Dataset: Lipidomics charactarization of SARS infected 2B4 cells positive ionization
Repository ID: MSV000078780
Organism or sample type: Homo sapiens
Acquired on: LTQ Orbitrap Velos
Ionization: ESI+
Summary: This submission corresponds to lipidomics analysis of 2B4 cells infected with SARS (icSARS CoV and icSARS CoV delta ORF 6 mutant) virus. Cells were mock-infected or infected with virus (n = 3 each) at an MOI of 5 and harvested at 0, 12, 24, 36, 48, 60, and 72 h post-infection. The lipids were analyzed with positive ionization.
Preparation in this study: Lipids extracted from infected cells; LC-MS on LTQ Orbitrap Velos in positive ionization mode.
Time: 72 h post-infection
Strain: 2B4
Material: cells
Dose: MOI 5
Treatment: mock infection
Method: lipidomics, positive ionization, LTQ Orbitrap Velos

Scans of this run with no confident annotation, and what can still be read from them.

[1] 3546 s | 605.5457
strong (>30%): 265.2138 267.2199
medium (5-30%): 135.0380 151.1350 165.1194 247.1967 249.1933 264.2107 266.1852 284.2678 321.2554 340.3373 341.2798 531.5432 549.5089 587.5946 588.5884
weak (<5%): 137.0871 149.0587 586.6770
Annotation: Tentative composition C39H73O4+. Confidence 0.58.
Fragment ions: 149.0587 C9H9O2+; 265.2138 C17H29O2+; 266.1852 C16H26O3+•; 321.2554 C24H33+; 531.5432 C37H71O+ (loss of C2H2O3)

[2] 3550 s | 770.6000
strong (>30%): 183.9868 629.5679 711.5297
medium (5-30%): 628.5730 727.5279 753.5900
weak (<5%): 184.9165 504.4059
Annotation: Tentative composition C44H85NO7P+.

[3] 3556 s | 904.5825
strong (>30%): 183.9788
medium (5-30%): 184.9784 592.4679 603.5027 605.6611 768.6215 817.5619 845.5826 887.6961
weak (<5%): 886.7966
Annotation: Tentative composition C47H87NO13P+. Confidence 0.58.
Fragment ions: 592.4679 C32H67NO6P+; 845.5826 C46H86O11P+ (loss of CHNO2)

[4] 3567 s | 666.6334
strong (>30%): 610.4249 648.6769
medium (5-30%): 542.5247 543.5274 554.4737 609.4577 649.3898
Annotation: Tentative composition C42H84NO4+. Much of the strong signal is not assigned to this ion.

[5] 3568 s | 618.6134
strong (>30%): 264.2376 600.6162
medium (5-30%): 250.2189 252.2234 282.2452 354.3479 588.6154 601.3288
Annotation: Tentative composition C41H80NO2+. A better scan would help confirm this. Much of the strong signal is not assigned to this ion.

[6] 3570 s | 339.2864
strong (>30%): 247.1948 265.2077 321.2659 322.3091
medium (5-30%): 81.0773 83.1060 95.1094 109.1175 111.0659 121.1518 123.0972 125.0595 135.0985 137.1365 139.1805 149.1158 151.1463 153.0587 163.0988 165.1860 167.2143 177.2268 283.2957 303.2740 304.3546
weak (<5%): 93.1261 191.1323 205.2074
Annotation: Ion formula C21H39O3+; adduct and structure open. A better scan would help confirm this. Much of the strong signal is not assigned to this ion.

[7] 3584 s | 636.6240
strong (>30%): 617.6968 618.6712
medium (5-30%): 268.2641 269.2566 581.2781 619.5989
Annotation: Tentative composition C41H82NO3+.

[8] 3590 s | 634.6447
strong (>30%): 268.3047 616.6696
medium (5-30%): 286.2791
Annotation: Tentative composition C42H84NO2+. A better scan would help confirm this. Much of the strong signal is not assigned to this ion.

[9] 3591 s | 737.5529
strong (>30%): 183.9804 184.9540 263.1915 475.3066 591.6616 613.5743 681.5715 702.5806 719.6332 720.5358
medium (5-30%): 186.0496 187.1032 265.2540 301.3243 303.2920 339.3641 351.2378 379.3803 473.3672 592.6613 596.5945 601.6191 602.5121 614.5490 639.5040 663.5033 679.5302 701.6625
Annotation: Tentative composition C42H78N2O6P+. A better scan would help confirm this.

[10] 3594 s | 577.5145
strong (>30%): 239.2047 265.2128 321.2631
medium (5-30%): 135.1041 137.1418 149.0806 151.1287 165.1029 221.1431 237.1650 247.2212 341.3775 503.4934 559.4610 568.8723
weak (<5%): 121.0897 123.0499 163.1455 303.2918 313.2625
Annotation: Tentative composition C37H69O4+. A better scan would help confirm this.

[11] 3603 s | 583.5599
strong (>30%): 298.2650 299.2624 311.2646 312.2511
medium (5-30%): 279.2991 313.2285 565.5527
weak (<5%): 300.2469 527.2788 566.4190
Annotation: Tentative composition C37H75O4+.

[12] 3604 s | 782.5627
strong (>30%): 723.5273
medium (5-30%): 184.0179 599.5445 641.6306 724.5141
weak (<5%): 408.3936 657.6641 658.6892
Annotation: A weak lead: PC O-34:2;O, C42H82NO8P, [M+Na]+. A better scan would help confirm this. Confidence 0.69.

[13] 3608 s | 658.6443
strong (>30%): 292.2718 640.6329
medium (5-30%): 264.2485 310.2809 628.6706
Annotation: Tentative composition C44H84NO2+.

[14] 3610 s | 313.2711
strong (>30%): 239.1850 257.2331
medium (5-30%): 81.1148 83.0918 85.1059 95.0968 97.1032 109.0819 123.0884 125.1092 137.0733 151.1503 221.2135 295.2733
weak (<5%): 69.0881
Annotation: Tentative composition C19H37O3+. A better scan would help confirm this. Much of the strong signal is not assigned to this ion.

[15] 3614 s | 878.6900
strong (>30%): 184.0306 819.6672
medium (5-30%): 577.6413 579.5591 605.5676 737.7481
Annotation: Tentative composition C52H97NO7P+. A better scan would help confirm this.

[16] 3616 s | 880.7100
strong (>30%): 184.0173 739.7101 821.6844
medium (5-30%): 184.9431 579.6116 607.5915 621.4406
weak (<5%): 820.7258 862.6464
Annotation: Ion formula C52H99NO7P+; adduct and structure open. A better scan would help confirm this.

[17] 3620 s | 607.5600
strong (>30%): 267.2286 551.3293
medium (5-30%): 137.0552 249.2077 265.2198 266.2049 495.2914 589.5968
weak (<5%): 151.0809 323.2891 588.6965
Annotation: Ion formula C39H75O4+; adduct and structure open. A better scan would help confirm this.

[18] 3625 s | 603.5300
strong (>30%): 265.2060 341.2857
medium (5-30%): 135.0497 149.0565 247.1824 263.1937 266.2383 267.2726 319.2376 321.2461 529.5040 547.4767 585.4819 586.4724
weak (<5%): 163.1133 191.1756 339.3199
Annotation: Tentative composition C39H71O4+. A better scan would help confirm this.

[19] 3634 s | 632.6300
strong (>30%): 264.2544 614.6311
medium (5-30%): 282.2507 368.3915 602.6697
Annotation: Ion formula C42H82NO2+; adduct and structure open. A better scan would help confirm this. Much of the strong signal is not assigned to this ion.
